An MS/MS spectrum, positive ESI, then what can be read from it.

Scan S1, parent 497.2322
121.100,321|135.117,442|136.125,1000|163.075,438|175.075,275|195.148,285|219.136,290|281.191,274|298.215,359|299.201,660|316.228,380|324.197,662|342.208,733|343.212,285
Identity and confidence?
Unknown. Retention 2.9 min.

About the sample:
Organism: Ochroconis constricta
Mass spectrometer: impact HD
Study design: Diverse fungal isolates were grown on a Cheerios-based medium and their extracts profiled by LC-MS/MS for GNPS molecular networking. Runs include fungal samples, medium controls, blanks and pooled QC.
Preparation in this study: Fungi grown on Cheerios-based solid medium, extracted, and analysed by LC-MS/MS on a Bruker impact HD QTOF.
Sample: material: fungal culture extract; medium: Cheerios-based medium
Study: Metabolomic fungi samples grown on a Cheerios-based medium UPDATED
